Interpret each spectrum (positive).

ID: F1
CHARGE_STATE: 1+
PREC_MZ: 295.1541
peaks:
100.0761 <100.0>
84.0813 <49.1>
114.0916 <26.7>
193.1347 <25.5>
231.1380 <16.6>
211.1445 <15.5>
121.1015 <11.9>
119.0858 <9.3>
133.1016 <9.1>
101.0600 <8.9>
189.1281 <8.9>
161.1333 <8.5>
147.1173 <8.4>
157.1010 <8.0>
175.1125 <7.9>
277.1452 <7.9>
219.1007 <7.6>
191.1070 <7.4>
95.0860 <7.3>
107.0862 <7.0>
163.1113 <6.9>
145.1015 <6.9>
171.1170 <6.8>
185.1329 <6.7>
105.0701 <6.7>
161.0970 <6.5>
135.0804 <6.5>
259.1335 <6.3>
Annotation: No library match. No formula scored well. Precursor loses CH2O2 + H2O to 231.1380. Small ions: 171.1170 C13H15+, 161.1333 C12H17+, 147.1173 C11H15+, 145.1015 C11H13+, 133.1016 C10H13+, 121.1015 C9H13+, 119.0858 C9H11+, 114.0916 C6H12NO+, 107.0862 C8H11+, 105.0701 C8H9+, 101.0600 C5H9O2+, 100.0761 C5H10NO+, 95.0860 C7H11+, 84.0813 C5H10N+. Possible markers: 84.0813 (lysine or pipecolate immonium). It comes off at 6.2 min.

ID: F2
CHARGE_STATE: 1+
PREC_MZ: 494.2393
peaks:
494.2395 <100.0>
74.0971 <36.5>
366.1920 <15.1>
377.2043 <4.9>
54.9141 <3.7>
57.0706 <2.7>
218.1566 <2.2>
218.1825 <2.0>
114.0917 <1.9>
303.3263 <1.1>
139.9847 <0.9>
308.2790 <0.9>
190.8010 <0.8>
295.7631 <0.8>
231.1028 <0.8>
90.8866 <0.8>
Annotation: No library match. No formula scored well. Small ions: 114.0917 C6H12NO+, 74.0971 C4H12N+. It comes off at 6.4 min.

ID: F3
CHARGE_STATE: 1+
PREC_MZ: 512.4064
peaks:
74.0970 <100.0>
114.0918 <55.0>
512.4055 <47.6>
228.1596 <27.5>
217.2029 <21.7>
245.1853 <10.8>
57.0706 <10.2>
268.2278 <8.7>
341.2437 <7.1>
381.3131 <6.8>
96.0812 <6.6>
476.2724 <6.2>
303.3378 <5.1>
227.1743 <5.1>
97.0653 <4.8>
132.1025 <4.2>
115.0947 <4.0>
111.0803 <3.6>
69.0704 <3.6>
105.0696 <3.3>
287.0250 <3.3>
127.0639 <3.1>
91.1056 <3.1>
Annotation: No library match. Formula candidates: C28H54N3O5+ (61% of fragment height). Small ions: 114.0918 C6H12NO+, 96.0812 C6H10N+, 74.0970 C4H12N+. It comes off at 6.0 min.

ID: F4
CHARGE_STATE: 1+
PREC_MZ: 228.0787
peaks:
200.0838 <100.0> (C10H15ClNO+ (CO lost))
144.0211 <22.7> (C6H7ClNO+ (C5H8O lost))
228.0793 <17.9> (C11H15ClNO2+ (precursor))
114.0917 <14.8> (C6H12NO+ (C5H3ClO lost))
118.0421 <14.3> (C5H9ClN+ (C6H6O2 lost))
98.0971 <5.3> (C6H12N+ (C5H3ClO2 lost))
144.1018 <4.9> (C7H14NO2+ (C4HCl lost))
111.0441 <4.1> (C6H7O2+ (C5H8ClN lost))
69.0703 <3.2>
210.1493 <3.1>
126.0913 <2.5>
186.0681 <2.4>
55.0549 <2.4>
116.0264 <2.2>
57.0704 <2.1>
184.1334 <2.1>
96.0810 <2.1>
Annotation: Ion formula probably C11H15ClNO2+. It comes off at 5.9 min.

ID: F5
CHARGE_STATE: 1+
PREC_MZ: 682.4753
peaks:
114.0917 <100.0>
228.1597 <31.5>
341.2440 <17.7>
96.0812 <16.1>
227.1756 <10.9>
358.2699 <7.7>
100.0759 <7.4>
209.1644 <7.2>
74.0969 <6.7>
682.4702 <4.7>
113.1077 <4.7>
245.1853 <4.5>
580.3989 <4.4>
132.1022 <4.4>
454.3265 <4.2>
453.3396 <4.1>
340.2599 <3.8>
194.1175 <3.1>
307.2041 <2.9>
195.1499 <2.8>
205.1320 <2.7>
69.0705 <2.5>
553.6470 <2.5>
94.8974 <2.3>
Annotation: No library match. No formula scored well. Small ions: 114.0917 C6H12NO+, 100.0759 C5H10NO+, 96.0812 C6H10N+, 74.0969 C4H12N+. It comes off at 6.1 min.

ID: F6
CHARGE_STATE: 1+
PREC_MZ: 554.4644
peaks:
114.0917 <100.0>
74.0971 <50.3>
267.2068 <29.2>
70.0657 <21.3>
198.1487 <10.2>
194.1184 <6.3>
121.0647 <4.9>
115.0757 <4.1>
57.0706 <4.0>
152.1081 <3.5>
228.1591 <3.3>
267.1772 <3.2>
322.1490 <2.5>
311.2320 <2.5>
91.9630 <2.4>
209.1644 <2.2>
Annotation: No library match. No formula scored well. Small ions: 114.0917 C6H12NO+, 74.0971 C4H12N+, 70.0657 C4H8N+. Possible markers: 70.0657 (proline immonium). It comes off at 6.4 min.

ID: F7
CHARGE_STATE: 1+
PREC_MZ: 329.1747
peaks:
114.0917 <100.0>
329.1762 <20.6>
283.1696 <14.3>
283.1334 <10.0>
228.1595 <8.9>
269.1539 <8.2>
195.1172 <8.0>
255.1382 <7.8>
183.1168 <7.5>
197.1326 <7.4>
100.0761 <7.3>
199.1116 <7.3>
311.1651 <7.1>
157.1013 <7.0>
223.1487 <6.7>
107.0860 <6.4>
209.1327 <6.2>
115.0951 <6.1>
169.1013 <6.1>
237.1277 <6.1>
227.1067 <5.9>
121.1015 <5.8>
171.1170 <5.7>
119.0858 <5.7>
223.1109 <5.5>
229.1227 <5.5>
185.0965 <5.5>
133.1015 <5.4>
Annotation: Ion formula C20H25O4+; adduct and structure open. Some main peaks are unassigned, so the spectrum may be mixed. It comes off at 6.1 min.

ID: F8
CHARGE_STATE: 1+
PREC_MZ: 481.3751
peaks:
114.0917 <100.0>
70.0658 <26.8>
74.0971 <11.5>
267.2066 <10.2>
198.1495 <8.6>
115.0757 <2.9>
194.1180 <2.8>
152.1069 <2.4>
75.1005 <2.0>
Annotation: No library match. Formula candidates: C26H49N4O4+ (80% of fragment height). Small ions: 114.0917 C6H12NO+, 74.0971 C4H12N+, 70.0658 C4H8N+. Possible markers: 70.0658 (proline immonium). It comes off at 6.3 min.

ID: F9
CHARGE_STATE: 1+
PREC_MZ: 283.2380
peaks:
210.1490 <100.0> (C12H20NO2+ (C4H11N lost))
114.0917 <75.5> (C6H12NO+ (C10H19NO lost))
192.1385 <71.5>
283.2379 <57.1> (C16H31N2O2+ (precursor))
182.1540 <37.4> (C11H20NO+ (C5H11NO lost))
209.1649 <25.3> (C12H21N2O+ (C4H10O lost))
96.0812 <18.1> (C6H10N+ (C10H21NO2 lost))
199.1803 <15.3> (C11H23N2O+ (C5H8O lost))
126.0917 <15.2> (C7H12NO+ (C9H19NO lost))
86.0970 <13.9> (C5H12N+ (C11H19NO2 lost))
268.9784 <10.5>
209.1321 <8.2>
181.1015 <7.3>
223.1112 <7.1>
195.1167 <7.0>
237.1271 <7.0>
107.0860 <7.0> (C8H11+ (C8H20N2O2 lost))
69.0707 <6.8> (C5H9+)
265.2276 <6.3> (C16H29N2O+ (H2O lost))
255.1372 <6.0>
57.0705 <6.0> (C4H9+)
105.0701 <5.7> (C8H9+ (C8H22N2O2 lost))
79.0547 <5.6> (C6H7+)
74.0970 <5.5> (C4H12N+)
98.0969 <5.0> (C6H12N+ (C10H19NO2 lost))
113.1072 <4.8> (C6H13N2+ (C10H18O2 lost))
169.1012 <4.3>
227.1062 <4.2>
Annotation: Ion formula probably C16H31N2O2+. It comes off at 6.2 min.

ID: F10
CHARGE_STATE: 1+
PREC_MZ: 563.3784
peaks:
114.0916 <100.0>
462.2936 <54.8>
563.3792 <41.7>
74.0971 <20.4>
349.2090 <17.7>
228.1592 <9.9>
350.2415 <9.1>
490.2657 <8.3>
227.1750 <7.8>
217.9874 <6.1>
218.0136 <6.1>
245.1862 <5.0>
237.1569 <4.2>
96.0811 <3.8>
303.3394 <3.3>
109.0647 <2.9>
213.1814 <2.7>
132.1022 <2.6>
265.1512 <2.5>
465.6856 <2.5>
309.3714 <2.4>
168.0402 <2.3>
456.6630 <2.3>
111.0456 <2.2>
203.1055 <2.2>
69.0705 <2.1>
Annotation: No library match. No formula scored well. Small ions: 114.0916 C6H12NO+, 74.0971 C4H12N+. It comes off at 6.0 min.

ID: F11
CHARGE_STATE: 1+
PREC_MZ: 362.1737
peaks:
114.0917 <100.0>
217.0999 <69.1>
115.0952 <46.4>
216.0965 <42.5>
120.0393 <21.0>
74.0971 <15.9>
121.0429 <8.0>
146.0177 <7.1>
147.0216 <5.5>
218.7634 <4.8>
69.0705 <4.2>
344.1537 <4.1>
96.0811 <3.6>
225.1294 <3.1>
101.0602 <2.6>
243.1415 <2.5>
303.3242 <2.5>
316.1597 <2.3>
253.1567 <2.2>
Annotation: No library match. No formula scored well. Small ions: 114.0917 C6H12NO+, 74.0971 C4H12N+. It comes off at 6.2 min.

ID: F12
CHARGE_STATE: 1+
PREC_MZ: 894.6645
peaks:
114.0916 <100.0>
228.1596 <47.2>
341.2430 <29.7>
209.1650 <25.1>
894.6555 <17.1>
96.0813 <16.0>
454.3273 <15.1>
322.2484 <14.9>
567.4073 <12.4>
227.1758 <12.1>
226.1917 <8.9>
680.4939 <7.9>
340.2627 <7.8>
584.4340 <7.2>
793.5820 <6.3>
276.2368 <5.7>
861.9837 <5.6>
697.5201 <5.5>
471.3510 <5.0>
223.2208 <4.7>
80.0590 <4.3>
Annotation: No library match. No formula scored well. Small ions: 114.0916 C6H12NO+, 96.0813 C6H10N+. It comes off at 6.1 min.

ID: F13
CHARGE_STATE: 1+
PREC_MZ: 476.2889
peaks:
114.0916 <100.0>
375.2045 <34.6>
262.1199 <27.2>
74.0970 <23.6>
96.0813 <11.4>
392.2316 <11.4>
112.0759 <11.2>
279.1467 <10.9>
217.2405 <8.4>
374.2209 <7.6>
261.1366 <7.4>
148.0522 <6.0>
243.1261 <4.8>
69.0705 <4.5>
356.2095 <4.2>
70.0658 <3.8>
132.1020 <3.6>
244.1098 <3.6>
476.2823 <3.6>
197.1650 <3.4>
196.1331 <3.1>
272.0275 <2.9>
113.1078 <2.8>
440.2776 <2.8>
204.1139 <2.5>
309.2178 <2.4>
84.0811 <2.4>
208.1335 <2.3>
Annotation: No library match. No formula scored well. Small ions: 114.0916 C6H12NO+, 112.0759 C6H10NO+, 96.0813 C6H10N+, 74.0970 C4H12N+. It comes off at 6.1 min.

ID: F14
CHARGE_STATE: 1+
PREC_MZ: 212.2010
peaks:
212.2010 <100.0> (C13H26NO+ (precursor))
114.0917 <23.4> (C6H12NO+ (*CCC(=O)NC1CC1))
155.1432 <15.6> (C10H19O+ (*C(=O)CCCCCCCCC))
71.0861 <9.0> (C5H11+ (*CCCCC))
95.0859 <6.0> (C7H11+ (C6H15NO lost))
85.1018 <5.2> (C6H13+ (*CCCCCC))
57.0706 <5.1> (C4H9+ (*CCCC))
81.0703 <4.6> (C6H9+ (C7H17NO lost))
69.0703 <2.9> (C5H9+ (C8H17NO lost))
58.0658 <2.6> (C3H8N+ (C10H18O lost))
194.1539 <2.6>
67.0549 <2.0> (C5H7+ (C8H19NO lost))
97.0651 <1.7> (C6H9O+ (C7H17N lost))
124.0838 <1.7>
154.0942 <1.6>
126.0998 <1.5>
96.0814 <1.5> (C6H10N+ (C7H16O lost))
85.0651 <1.4> (C5H9O+ (C8H17N lost))
137.1328 <1.4> (C10H17+ (C3H9NO lost))
170.1047 <1.3>
184.1691 <1.2>
152.1061 <1.1>
91.0548 <1.1> (C7H7+ (C6H19NO lost))
75.8751 <1.1>
53.0791 <0.9>
Annotation: [M+H]+ of C13H25NO, probably N-cyclopropyldecanamide, CCCCCCCCCC(=O)NC1CC1. It comes off at 6.3 min.
Possible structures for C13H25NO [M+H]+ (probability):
- 74% N-cyclopropyldecanamide, CCCCCCCCCC(=O)NC1CC1
- 26% something else

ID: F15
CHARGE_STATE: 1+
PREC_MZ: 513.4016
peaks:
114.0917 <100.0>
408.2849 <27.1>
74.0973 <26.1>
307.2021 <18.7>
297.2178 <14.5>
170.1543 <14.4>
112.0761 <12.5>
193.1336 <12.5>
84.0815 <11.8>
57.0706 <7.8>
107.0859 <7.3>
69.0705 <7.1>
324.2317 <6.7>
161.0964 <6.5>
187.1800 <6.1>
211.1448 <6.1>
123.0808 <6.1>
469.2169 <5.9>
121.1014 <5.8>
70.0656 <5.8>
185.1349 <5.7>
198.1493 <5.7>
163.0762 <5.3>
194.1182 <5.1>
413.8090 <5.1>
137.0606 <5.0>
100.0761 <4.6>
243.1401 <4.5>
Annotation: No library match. No formula scored well. Small ions: 170.1543 C10H20NO+, 161.0964 C11H13O+, 123.0808 C8H11O+, 121.1014 C9H13+, 114.0917 C6H12NO+, 112.0761 C6H10NO+, 107.0859 C8H11+, 84.0815 C5H10N+, 70.0656 C4H8N+, 69.0705 C5H9+. It comes off at 6.0 min.

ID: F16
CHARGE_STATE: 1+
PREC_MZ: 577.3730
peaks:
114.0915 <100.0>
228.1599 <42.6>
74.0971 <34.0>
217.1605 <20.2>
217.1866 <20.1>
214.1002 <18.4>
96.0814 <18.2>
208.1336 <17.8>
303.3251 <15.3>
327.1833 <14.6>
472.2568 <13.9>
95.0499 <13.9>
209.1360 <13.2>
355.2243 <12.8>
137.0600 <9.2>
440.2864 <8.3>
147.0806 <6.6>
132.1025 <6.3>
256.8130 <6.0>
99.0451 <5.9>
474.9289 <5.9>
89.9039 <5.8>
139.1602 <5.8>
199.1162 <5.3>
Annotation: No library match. No formula scored well. Small ions: 147.0806 C10H11O+, 132.1025 C6H14NO2+, 114.0915 C6H12NO+, 96.0814 C6H10N+, 95.0499 C6H7O+, 74.0971 C4H12N+. It comes off at 6.0 min.

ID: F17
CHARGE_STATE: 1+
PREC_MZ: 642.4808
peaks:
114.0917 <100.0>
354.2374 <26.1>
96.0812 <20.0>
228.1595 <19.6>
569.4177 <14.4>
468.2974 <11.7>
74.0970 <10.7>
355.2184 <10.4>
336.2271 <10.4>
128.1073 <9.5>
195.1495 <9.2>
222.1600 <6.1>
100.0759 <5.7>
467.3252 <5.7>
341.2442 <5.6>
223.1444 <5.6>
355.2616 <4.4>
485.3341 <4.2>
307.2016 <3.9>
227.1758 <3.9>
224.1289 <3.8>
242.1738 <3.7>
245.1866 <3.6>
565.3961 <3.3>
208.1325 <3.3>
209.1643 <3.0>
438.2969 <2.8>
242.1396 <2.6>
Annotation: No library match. No formula scored well. Small ions: 128.1073 C7H14NO+, 114.0917 C6H12NO+, 100.0759 C5H10NO+, 96.0812 C6H10N+, 74.0970 C4H12N+. It comes off at 5.9 min.

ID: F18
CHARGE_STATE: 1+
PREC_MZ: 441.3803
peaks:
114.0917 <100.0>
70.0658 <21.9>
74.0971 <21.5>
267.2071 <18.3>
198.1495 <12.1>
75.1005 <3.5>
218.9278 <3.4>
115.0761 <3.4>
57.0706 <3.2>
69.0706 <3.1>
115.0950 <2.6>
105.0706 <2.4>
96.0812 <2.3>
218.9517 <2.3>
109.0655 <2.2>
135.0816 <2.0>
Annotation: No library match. Formula candidates: C24H49N4O3+ (75% of fragment height). Small ions: 114.0917 C6H12NO+, 74.0971 C4H12N+, 70.0658 C4H8N+. Possible markers: 70.0658 (proline immonium). It comes off at 6.2 min.

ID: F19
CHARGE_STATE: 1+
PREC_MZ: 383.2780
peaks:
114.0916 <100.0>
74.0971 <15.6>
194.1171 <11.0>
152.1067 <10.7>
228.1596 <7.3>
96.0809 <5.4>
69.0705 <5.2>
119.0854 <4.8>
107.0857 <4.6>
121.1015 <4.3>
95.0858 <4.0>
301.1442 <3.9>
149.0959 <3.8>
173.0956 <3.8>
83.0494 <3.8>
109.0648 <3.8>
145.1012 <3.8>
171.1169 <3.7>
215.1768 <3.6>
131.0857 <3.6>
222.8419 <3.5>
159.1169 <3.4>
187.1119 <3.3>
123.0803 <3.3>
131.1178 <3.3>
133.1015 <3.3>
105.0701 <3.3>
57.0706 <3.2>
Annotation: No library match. No formula scored well. Small ions: 114.0916 C6H12NO+, 96.0809 C6H10N+, 74.0971 C4H12N+, 69.0705 C5H9+. It comes off at 5.9 min.

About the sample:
Source given for the study: environmental samples
MS platform: Q Exactive HF
Study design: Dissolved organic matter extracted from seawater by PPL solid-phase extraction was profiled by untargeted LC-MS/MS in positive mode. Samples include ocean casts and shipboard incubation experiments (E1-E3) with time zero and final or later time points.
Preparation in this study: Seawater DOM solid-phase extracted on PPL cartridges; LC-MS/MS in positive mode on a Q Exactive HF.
Setting: incubation experiment E1
Material: seawater dissolved organic matter
Method: LC-MS/MS positive mode, Q Exactive HF
Extract: PPL solid-phase extraction
Dataset: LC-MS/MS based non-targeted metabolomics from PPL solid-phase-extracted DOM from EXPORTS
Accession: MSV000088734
